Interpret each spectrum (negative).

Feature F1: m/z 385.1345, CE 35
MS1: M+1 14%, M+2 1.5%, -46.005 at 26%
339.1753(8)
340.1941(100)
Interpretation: Tentative composition C14H25O12-. Another ion of the same compound would help confirm this. Some main peaks are unassigned, so the spectrum may be mixed. Elutes at 1402 s.

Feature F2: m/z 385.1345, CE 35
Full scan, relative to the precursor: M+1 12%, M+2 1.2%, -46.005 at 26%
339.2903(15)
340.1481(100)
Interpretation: Tentative composition C14H25O12-. Another ion of the same compound would help confirm this. Some main peaks are unassigned, so the spectrum may be mixed. Elutes at 1407 s.

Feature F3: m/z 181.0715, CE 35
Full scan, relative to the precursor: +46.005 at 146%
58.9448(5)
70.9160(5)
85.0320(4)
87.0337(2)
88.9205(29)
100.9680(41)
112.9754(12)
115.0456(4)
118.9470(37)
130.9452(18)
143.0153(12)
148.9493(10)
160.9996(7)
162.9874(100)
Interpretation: Tentative composition C6H13O6-. Some main peaks are unassigned, so the spectrum may be mixed. Elutes at 1356 s.

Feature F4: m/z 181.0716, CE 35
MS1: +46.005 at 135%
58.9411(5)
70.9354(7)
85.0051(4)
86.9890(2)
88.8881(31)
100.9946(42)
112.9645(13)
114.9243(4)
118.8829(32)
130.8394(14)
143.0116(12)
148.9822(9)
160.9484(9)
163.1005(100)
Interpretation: Tentative composition C6H13O6-. Some main peaks are unassigned, so the spectrum may be mixed. Elutes at 1447 s.

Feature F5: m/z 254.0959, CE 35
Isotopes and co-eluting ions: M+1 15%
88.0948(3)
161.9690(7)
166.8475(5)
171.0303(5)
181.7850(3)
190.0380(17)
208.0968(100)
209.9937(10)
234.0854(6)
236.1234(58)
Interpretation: Tentative composition C9H17O8-. What was isolated is the M+1 isotope of that ion. Elutes at 1392 s.

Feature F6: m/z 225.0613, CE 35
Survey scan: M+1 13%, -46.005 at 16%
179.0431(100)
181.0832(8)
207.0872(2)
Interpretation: Tentative composition C7H13O8-. A better scan would help confirm this. Some main peaks are unassigned, so the spectrum may be mixed. Elutes at 1365 s.

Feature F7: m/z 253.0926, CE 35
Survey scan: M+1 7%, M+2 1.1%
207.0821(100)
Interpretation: Tentative composition C9H17O8-. Some main peaks are unassigned, so the spectrum may be mixed. Elutes at 1330 s.

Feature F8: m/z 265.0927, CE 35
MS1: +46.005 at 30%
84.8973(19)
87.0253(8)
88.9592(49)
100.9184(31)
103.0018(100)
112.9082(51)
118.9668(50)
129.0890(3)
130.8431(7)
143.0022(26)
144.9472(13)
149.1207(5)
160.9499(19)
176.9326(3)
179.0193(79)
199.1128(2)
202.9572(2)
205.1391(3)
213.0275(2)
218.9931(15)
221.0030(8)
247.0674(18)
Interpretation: Tentative composition C10H17O8-. Some main peaks are unassigned, so the spectrum may be mixed. Elutes at 1471 s.

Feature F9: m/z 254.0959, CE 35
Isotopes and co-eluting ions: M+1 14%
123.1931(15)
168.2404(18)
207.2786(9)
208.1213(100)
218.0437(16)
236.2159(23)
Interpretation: Tentative composition C9H17O8-. What was isolated is the M+1 isotope of that ion. Elutes at 1388 s.

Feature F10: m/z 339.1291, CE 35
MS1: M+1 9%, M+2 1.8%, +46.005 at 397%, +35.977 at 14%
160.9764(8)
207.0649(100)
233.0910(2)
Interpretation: Tentative composition C13H23O10-. A better scan would help confirm this. Elutes at 1397 s.

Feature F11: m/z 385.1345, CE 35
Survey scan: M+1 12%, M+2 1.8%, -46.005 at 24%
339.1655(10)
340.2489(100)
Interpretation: Tentative composition C14H25O12-. Another ion of the same compound would help confirm this. Some main peaks are unassigned, so the spectrum may be mixed. Elutes at 1404 s.

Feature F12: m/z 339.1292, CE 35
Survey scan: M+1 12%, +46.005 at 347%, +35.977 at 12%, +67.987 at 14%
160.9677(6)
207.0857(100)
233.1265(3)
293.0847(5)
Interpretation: Tentative composition C13H23O10-. Elutes at 1427 s.

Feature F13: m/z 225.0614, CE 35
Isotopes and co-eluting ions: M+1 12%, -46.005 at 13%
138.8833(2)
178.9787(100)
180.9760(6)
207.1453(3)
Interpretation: Tentative composition C7H13O8-. A better scan would help confirm this. Some main peaks are unassigned, so the spectrum may be mixed. Elutes at 1388 s.

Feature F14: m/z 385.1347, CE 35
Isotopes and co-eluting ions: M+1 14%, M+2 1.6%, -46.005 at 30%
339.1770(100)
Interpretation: Tentative composition C14H25O12-. Another ion of the same compound would help confirm this. Some main peaks are unassigned, so the spectrum may be mixed. Elutes at 1429 s.

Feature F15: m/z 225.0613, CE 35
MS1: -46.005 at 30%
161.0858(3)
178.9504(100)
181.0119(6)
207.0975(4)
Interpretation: Tentative composition C7H13O8-. A better scan would help confirm this. Some main peaks are unassigned, so the spectrum may be mixed. Elutes at 1433 s.

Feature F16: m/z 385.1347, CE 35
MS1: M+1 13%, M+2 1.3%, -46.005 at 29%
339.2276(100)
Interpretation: Tentative composition C14H25O12-. Another ion of the same compound would help confirm this. Some main peaks are unassigned, so the spectrum may be mixed. Elutes at 1427 s.

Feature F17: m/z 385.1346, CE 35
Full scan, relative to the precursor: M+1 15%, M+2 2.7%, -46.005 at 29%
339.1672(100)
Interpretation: Tentative composition C14H25O12-. Another ion of the same compound would help confirm this. Some main peaks are unassigned, so the spectrum may be mixed. Elutes at 1477 s.

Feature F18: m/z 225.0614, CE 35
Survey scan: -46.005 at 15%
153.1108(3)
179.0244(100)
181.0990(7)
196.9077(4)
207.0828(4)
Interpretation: Tentative composition C7H13O8-. Another ion of the same compound would help confirm this. Some main peaks are unassigned, so the spectrum may be mixed. Elutes at 1334 s.

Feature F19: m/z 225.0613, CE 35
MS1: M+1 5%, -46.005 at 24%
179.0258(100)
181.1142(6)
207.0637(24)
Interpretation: Tentative composition C7H13O8-. A better scan would help confirm this. Some main peaks are unassigned, so the spectrum may be mixed. Elutes at 1460 s.

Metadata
Listed for the study as a whole: Petroselinum crispum, blank sample
Mass spectrometer: LTQ-FT (Thermo Fisher Scientific)
This injection: cultivar: Paramount; tissue: shoot; treatment: cultivation shelf grown, 15N labeled; organism: Petroselinum crispum
Project: LC-MS analysis of parsley
Accession: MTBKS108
